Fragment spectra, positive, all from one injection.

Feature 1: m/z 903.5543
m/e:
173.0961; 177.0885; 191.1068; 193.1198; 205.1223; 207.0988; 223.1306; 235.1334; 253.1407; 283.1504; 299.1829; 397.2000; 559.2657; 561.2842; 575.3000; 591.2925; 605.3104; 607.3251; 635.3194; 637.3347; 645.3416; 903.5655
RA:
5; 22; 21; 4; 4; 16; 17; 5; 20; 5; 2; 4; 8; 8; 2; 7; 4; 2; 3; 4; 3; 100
Not annotated. tR 8.4 min.

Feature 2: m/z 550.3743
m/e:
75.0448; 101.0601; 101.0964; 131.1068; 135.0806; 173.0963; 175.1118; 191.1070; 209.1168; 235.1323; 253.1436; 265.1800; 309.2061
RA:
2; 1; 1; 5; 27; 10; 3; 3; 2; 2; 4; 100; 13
Tentatively CCCCOCCOCC(O)COc1ccc(C(C)(C)c2ccc(OCC(O)COCCCC)cc2)cc1 (C31H48O7, [M+NH4]+). Estimated probability 0.65. tR 8.4 min.
Peak formulas, by exact mass: 309.2061 C18H29O4+; 265.1800 C16H25O3+; 173.0963 C12H13O+; 135.0806 C9H11O+; 131.1068 C7H15O2+
Chance of each structure for C31H48O7 [M+NH4]+: CCCCOCCOCC(O)COc1ccc(C(C)(C)c2ccc(OCC(O)COCCCC)cc2)cc1 (65%); CC(C)COCCOCC(O)COc1ccc(C(C)(C)c2ccc(OCC(O)COCC(C)C)cc2)cc1 (in silico) (3%); other (32%)

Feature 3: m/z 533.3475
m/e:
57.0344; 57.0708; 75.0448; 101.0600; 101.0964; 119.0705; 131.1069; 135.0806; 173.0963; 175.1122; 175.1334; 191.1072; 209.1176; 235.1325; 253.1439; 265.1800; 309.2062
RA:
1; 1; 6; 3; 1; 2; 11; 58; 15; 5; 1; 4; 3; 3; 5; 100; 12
[M+H]+ of C31H48O7, probably CCCCOCCOCC(O)COc1ccc(C(C)(C)c2ccc(OCC(O)COCCCC)cc2)cc1. Estimated probability 0.74. tR 8.4 min.
Peak formulas, by exact mass: 309.2062 C18H29O4+ from *C(C)(C)c1ccc(OCC(O)COCCOCCCC)cc1; 265.1800 C16H25O3+ from *C(C)(C)c1ccc(OCC(O)COCCCC)cc1; 253.1439 C14H21O4+; 175.1122 C12H15O+; 173.0963 C12H13O+; 135.0806 C9H11O+; 131.1069 C7H15O2+; 75.0448 C3H7O2+
Chance of each structure for C31H48O7 [M+H]+: CCCCOCCOCC(O)COc1ccc(C(C)(C)c2ccc(OCC(O)COCCCC)cc2)cc1 (74%); other (26%)

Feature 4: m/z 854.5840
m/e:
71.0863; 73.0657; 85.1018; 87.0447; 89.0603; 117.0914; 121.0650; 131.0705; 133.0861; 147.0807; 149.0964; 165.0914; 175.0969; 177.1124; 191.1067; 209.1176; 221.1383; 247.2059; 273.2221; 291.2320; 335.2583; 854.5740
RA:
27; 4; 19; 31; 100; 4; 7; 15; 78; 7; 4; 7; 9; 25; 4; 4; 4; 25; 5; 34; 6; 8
Tentatively CCCCCCCCCc1ccc(OCCOCCOCCOCCOCCOCCOCCOCCOCCOCCOCCOCCOCCOCCO)cc1 or a related isomer (C43H80O15, [M+NH4]+). Estimated probability 0.52. tR 8.4 min.
Peak formulas, by exact mass: 335.2583 C21H35O3+; 291.2320 C19H31O2+; 273.2221 C19H29O+; 247.2059 C17H27O+; 221.1383 C10H21O5+; 209.1176 C12H17O3+; 177.1124 C8H17O4+; 175.0969 C8H15O4+; 165.0914 C10H13O2+; 147.0807 C10H11O+; 133.0861 C6H13O3+; 131.0705 C6H11O3+; 121.0650 C8H9O+; 117.0914 C6H13O2+; 89.0603 C4H9O2+; 87.0447 C4H7O2+; 85.1018 C6H13+; 73.0657 C4H9O+; 71.0863 C5H11+
Chance of each structure for C43H80O15 [M+NH4]+: CCCCCCCCCc1ccc(OCCOCCOCCOCCOCCOCCOCCOCCOCCOCCOCCOCCOCCOCCO)cc1 (33%); CCC(C)CCC(CC)c1ccc(OCCOCCOCCOCCOCCOCCOCCOCCOCCOCCOCCOCCOCCOCCO)cc1 (6%); CCCCCCC(C)(C)c1ccc(OCCOCCOCCOCCOCCOCCOCCOCCOCCOCCOCCOCCOCCOCCO)cc1 (4%); other (57%)

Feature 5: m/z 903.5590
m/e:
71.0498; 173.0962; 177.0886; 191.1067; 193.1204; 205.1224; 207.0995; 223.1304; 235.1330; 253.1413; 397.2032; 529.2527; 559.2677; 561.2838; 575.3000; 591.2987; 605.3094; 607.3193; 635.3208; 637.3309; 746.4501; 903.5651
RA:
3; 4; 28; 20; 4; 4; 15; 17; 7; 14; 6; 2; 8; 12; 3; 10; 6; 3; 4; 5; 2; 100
Tentative composition C55H75N4O7+. A better scan would help confirm this. Estimated probability 0.72. tR 8.4 min.
Peak formulas, by exact mass: 903.5651 C55H75N4O7+ precursor; 746.4501 C47H60N3O5+; 637.3309 C39H45N2O6+; 635.3208 C38H43N4O5+; 607.3193 C38H43N2O5+; 605.3094 C34H43N3O7+•; 591.2987 C36H39N4O4+; 559.2677 C34H39O7+; 253.1413 C12H19N3O3+•; 235.1330 C14H19O3+; 207.0995 C10H13N3O2+•; 205.1224 C13H17O2+; 193.1204 C10H15N3O+•; 191.1067 C12H15O2+; 173.0962 C12H13O+; 71.0498 C4H7O+

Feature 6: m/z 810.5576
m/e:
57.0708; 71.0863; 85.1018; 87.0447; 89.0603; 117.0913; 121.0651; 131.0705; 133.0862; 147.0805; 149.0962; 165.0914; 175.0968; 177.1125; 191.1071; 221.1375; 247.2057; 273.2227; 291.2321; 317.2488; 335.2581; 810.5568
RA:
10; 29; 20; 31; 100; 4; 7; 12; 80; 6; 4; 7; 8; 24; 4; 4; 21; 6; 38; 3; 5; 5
Tentatively CCCCCCCCCc1ccc(OCCOCCOCCOCCOCCOCCOCCOCCOCCOCCOCCOCCOCCO)cc1 or a related isomer (C41H76O14, [M+NH4]+). Estimated probability 0.52. tR 8.4 min.
Peak formulas, by exact mass: 810.5568 C41H80NO14+ precursor; 335.2581 C21H35O3+; 291.2321 C19H31O2+; 273.2227 C19H29O+; 247.2057 C17H27O+; 191.1071 C12H15O2+; 177.1125 C8H17O4+; 175.0968 C8H15O4+; 165.0914 C10H13O2+; 149.0962 C10H13O+; 147.0805 C10H11O+; 133.0862 C6H13O3+; 131.0705 C6H11O3+; 121.0651 C8H9O+; 89.0603 C4H9O2+; 87.0447 C4H7O2+; 85.1018 C6H13+; 71.0863 C5H11+; 57.0708 C4H9+
Chance of each structure for C41H76O14 [M+NH4]+: CCCCCCCCCc1ccc(OCCOCCOCCOCCOCCOCCOCCOCCOCCOCCOCCOCCOCCO)cc1 (23%); CCCCCCC(C)(C)c1ccc(OCCOCCOCCOCCOCCOCCOCCOCCOCCOCCOCCOCCOCCO)cc1 (5%); CCC(C)CCC(CC)c1ccc(OCCOCCOCCOCCOCCOCCOCCOCCOCCOCCOCCOCCOCCO)cc1 (5%); CCCCCC(C)(CC)c1ccc(OCCOCCOCCOCCOCCOCCOCCOCCOCCOCCOCCOCCOCCO)cc1 (3%); other (64%)

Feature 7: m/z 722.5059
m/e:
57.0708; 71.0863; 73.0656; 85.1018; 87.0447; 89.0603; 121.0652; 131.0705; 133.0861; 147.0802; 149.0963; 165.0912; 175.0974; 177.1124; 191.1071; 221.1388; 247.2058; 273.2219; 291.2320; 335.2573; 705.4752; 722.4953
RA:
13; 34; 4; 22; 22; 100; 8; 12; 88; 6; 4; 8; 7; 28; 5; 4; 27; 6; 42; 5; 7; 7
Tentatively CCCCCCCCCc1ccc(OCCOCCOCCOCCOCCOCCOCCOCCOCCOCCOCCO)cc1 or a related isomer (C37H68O12, [M+NH4]+). Estimated probability 0.53. tR 8.4 min.
Peak formulas, by exact mass: 335.2573 C21H35O3+; 291.2320 C19H31O2+; 273.2219 C19H29O+; 247.2058 C17H27O+; 221.1388 C10H21O5+; 191.1071 C12H15O2+; 177.1124 C8H17O4+; 175.0974 C8H15O4+; 165.0912 C10H13O2+; 147.0802 C10H11O+; 133.0861 C6H13O3+; 131.0705 C6H11O3+; 121.0652 C8H9O+; 89.0603 C4H9O2+; 87.0447 C4H7O2+; 85.1018 C6H13+; 71.0863 C5H11+; 57.0708 C4H9+
Chance of each structure for C37H68O12 [M+NH4]+: CCCCCCCCCc1ccc(OCCOCCOCCOCCOCCOCCOCCOCCOCCOCCOCCO)cc1 (37%); CCCCCCC(C)(C)c1ccc(OCCOCCOCCOCCOCCOCCOCCOCCOCCOCCOCCO)cc1 (11%); CCC(C)CCC(CC)c1ccc(OCCOCCOCCOCCOCCOCCOCCOCCOCCOCCOCCO)cc1 (6%); other (46%)

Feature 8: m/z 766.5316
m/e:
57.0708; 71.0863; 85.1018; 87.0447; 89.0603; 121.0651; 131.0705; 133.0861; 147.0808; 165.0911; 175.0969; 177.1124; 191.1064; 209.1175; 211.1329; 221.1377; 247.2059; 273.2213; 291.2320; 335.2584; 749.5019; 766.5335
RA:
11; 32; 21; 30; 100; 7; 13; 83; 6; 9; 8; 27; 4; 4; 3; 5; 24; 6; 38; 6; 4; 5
Tentatively CCCCCCCCCc1ccc(OCCOCCOCCOCCOCCOCCOCCOCCOCCOCCOCCOCCO)cc1 or a related isomer (C39H72O13, [M+NH4]+). Estimated probability 0.52. tR 8.4 min.
Peak formulas, by exact mass: 766.5335 C39H76NO13+ precursor; 749.5019 C39H73O13+ (NH3 lost); 335.2584 C21H35O3+; 291.2320 C19H31O2+; 273.2213 C19H29O+; 247.2059 C17H27O+; 221.1377 C10H21O5+; 177.1124 C8H17O4+; 175.0969 C8H15O4+; 165.0911 C10H13O2+; 147.0808 C10H11O+; 133.0861 C6H13O3+; 131.0705 C6H11O3+; 121.0651 C8H9O+; 89.0603 C4H9O2+; 87.0447 C4H7O2+; 85.1018 C6H13+; 71.0863 C5H11+; 57.0708 C4H9+
Chance of each structure for C39H72O13 [M+NH4]+: CCCCCCCCCc1ccc(OCCOCCOCCOCCOCCOCCOCCOCCOCCOCCOCCOCCO)cc1 (33%); CCCCCCC(C)(C)c1ccc(OCCOCCOCCOCCOCCOCCOCCOCCOCCOCCOCCOCCO)cc1 (4%); other (63%)

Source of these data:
Source: Melaleuca alternifolia
Instrument: Orbitrap Fusion
This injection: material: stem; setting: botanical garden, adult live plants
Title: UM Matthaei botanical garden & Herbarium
